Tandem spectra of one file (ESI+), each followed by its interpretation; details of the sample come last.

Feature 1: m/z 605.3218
87.046 <0.065>
121.065 <0.053> C8H9O+
163.074 <0.050> C10H11O2+
164.078 <0.029>
177.127 <0.554> C12H17O+
178.130 <0.295>
207.101 <0.670> C12H15O3+
208.105 <0.364>
219.139 <0.055> C14H19O2+
220.140 <0.042>
263.164 <1.000> C16H23O3+
264.167 <0.847>
475.233 <0.164>
476.235 <0.552>
531.293 <0.057>
532.296 <0.393>
588.362 <0.119>
605.322 <0.120> C35H45N2O7+ precursor
Call: Best ion formula, uncertain: C35H45N2O7+. This ion alone may not settle the call. Retention time: 1.3 min.

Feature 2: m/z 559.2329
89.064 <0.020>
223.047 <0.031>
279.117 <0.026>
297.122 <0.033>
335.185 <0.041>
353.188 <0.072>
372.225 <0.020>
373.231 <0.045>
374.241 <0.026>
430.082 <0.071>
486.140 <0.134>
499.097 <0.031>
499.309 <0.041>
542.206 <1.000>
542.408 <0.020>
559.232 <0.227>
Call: Neutral losses: NH3 to 542.206. Ranked ion formulas (unconfirmed): C31H35ClF3N2O2+ (score 0.15, explains 88%); C30H35F3N2O3P+ (score 0.12, explains 88%). Retention time: 1.5 min.

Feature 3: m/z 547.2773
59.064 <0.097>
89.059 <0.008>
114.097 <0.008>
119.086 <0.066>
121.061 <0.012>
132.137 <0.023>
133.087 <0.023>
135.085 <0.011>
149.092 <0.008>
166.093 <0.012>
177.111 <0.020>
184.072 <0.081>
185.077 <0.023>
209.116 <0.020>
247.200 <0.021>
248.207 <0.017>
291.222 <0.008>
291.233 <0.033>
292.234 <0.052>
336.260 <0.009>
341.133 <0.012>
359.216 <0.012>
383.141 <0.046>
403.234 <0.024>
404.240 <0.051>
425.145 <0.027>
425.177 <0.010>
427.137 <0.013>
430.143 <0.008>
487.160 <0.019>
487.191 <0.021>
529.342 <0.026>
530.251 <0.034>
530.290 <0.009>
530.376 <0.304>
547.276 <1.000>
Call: Neutral losses: NH3 to 530.251. Low-mass fragments fit 132.137 C7H18NO+, 119.086 C9H11+. Retention time: 1.4 min.

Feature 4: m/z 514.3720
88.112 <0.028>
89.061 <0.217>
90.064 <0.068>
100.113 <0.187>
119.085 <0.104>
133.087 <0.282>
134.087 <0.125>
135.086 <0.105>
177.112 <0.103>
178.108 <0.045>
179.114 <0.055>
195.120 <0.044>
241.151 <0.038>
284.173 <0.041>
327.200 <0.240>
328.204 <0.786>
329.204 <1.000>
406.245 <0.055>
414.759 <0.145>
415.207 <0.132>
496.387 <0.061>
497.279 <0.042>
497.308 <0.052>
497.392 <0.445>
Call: Low-mass fragments fit 119.085 C9H11+, 100.113 C6H14N+. Retention time: 1.6 min.

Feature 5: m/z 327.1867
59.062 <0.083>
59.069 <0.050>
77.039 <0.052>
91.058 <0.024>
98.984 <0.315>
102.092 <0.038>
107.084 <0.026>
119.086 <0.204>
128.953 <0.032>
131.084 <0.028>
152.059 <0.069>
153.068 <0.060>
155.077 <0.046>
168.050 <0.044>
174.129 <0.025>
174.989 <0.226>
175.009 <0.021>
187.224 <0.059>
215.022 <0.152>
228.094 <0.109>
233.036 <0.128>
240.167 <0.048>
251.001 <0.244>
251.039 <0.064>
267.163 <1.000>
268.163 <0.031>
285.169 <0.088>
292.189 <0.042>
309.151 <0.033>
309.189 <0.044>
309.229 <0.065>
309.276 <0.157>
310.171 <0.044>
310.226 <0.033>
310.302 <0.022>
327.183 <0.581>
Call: Low-mass fragments fit 119.086 C9H11+, 77.039 C6H5+. Retention time: 1.5 min.

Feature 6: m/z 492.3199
89.061 <0.030>
102.129 <0.022>
133.086 <0.069>
155.099 <0.021>
177.109 <0.071>
251.045 <0.164> C12H12O4P+
307.107 <0.277> C16H20O4P+
313.262 <0.023>
361.177 <0.033>
363.172 <0.679> C20H28O4P+
384.230 <0.149> C20H35NO4P+
392.744 <0.173>
419.228 <0.478>
432.177 <0.062>
432.219 <0.071>
447.171 <0.077>
475.259 <0.028>
475.295 <1.000> C28H44O4P+ loss of NH3
483.846 <0.038>
492.318 <0.438> C28H47NO4P+ precursor
Call: Likely bis(2,4-ditert-butylphenyl) hydrogen phosphate, CC(C)(C)c1ccc(OP(=O)(O)Oc2ccc(C(C)(C)C)cc2C(C)(C)C)c(C(C)(C)C)c1 (C28H43O4P, [M+NH4]+). Class: Organic phosphoric acids and derivatives. Retention time: 1.5 min.
Structure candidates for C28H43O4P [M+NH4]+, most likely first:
71% bis(2,4-ditert-butylphenyl) hydrogen phosphate, CC(C)(C)c1ccc(OP(=O)(O)Oc2ccc(C(C)(C)C)cc2C(C)(C)C)c(C(C)(C)C)c1
29% none of these

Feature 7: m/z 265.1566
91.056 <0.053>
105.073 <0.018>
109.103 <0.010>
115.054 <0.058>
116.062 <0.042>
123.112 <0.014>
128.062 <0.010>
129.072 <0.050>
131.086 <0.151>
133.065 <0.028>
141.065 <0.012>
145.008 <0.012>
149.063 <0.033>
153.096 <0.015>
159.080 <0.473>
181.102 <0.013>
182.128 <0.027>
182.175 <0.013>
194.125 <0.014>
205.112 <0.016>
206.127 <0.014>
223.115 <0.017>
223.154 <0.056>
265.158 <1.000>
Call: Low-mass fragments fit 131.086 C10H11+, 115.054 C9H7+. Ranked ion formulas (unconfirmed): C19H21O+ (score 0.49, explains 46%). Retention time: 1.4 min.

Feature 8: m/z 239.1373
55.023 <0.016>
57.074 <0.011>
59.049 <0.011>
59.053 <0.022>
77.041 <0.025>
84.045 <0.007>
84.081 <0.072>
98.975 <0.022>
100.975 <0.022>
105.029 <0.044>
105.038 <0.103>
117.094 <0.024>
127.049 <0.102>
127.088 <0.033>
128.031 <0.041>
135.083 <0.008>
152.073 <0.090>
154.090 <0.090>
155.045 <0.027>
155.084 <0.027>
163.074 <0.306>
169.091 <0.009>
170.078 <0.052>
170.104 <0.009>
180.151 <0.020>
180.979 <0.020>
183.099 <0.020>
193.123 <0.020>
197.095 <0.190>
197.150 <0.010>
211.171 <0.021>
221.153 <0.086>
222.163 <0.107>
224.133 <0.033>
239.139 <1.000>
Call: Low-mass fragments fit 127.088 C6H11N2O+, 84.081 C5H10N+. Often a marker: 84.081 (lysine or pipecolate immonium); isomers are possible. Retention time: 1.4 min.

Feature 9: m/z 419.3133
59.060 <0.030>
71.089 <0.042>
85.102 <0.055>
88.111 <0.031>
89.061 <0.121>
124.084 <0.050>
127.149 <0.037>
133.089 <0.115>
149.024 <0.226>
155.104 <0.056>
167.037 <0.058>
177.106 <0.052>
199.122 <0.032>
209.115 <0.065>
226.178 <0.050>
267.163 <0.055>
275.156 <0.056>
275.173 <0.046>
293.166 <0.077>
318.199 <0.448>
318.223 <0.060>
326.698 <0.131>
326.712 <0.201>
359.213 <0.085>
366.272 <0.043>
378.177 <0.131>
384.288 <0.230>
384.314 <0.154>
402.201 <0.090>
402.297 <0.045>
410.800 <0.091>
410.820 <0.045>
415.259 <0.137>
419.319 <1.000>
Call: Best ion formula, uncertain: C26H43O4+. The call may need more than this one scan. Retention time: 1.5 min.

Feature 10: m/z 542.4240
88.113 <0.068>
89.059 <0.024> C4H9O2+
100.113 <0.033>
111.080 <0.007>
128.117 <0.009>
131.066 <0.006>
133.065 <0.011> C9H9O+
133.085 <0.075> C6H13O3+
177.114 <0.038>
199.207 <0.006>
221.138 <0.014> C10H21O5+
231.102 <0.017>
249.111 <0.029>
283.176 <0.014> C12H27O7+
309.168 <0.017>
327.202 <0.032> C14H31O8+
337.025 <0.008>
337.271 <0.010>
370.036 <0.005>
371.226 <0.241> C16H35O9+
425.232 <0.007>
469.121 <0.007>
482.156 <0.008>
482.271 <0.006>
483.241 <0.047>
497.286 <0.006>
525.175 <0.103>
525.266 <0.011>
525.327 <0.015>
525.401 <0.092> C27H57O9+ loss of NH3
542.423 <1.000> C27H60NO9+ precursor
Call: Best ion formula, uncertain: C27H60NO9+. Retention time: 1.3 min.

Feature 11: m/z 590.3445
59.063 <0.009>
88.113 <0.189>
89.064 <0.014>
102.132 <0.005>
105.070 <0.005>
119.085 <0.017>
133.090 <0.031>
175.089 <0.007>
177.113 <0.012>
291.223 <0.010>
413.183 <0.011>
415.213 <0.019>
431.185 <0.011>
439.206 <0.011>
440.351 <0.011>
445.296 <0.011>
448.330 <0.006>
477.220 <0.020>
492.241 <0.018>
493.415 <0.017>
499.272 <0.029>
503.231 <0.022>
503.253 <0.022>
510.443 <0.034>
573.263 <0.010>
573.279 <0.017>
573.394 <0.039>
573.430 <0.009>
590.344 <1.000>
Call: Low-mass fragments fit 119.085 C9H11+, 88.113 C5H14N+. Retention time: 1.6 min.

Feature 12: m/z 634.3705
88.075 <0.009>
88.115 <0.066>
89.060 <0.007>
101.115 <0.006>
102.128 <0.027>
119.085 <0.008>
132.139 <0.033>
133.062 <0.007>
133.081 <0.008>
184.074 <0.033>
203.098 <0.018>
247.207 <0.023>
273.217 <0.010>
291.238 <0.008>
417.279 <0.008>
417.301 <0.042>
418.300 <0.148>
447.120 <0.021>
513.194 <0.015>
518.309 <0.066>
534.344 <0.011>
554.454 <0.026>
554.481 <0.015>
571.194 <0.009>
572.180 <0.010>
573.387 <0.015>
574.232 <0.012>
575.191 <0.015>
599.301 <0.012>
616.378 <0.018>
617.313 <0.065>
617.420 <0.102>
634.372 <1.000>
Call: Low-mass fragments fit 132.139 C7H18NO+, 102.128 C6H16N+, 89.060 C4H9O2+, 88.075 C4H10NO+. Retention time: 1.6 min.

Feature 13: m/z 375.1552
59.067 <0.029>
115.055 <0.020>
117.062 <0.013>
129.070 <0.016>
129.090 <0.059> C7H13O2+
130.090 <0.024>
133.067 <0.040>
141.067 <0.083>
142.076 <0.246>
157.101 <0.469> C12H13+
173.057 <0.584> C9H10NaO2+
225.086 <0.378>
225.112 <0.019>
256.956 <0.013>
256.969 <0.013>
271.163 <0.014>
274.173 <0.021>
274.190 <0.021>
317.189 <0.022>
357.273 <0.086>
358.216 <0.031>
375.154 <1.000> C22H24NaO4+ precursor
Call: Ion C22H24NaO4+, likely [M+Na]+ of C22H24O4; structure open. Retention time: 1.5 min.

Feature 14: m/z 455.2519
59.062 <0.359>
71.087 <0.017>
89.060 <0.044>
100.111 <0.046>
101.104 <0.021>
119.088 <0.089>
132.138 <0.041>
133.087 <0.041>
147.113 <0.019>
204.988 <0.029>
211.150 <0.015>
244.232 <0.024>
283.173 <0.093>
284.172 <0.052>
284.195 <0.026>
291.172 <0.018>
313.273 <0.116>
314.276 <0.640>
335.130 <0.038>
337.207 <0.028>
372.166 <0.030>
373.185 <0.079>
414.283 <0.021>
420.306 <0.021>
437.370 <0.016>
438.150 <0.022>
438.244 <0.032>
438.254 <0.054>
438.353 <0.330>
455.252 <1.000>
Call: Low-mass fragments fit 132.138 C7H18NO+, 100.111 C6H14N+, 89.060 C4H9O2+. Retention time: 1.4 min.

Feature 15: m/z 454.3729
88.115 <0.010>
89.061 <0.064>
133.085 <0.078> C6H13O3+
177.109 <0.042>
239.149 <0.019> C10H23O6+
265.163 <0.012>
283.175 <0.460> C12H27O7+
287.256 <0.013>
313.272 <0.018>
346.280 <0.011>
419.328 <0.012>
437.346 <0.375> C23H49O7+ loss of NH3
437.439 <0.013>
454.373 <1.000> C23H52NO7+ precursor
Call: [M+NH4]+ of C23H48O7; a weak lead is CCCCCCCCCCCOCCOCCOCCOCCOCCOCCO or something close to it. Class: Organooxygen compounds. Retention time: 1.3 min.
Structure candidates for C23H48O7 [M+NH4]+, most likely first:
39% CCCCCCCCCCCOCCOCCOCCOCCOCCOCCO
3% CCCCCCCCCC(C)OCCOCCOCCOCCOCCOCCO (in silico)
58% none of these

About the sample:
Run type: pooled QC
Study: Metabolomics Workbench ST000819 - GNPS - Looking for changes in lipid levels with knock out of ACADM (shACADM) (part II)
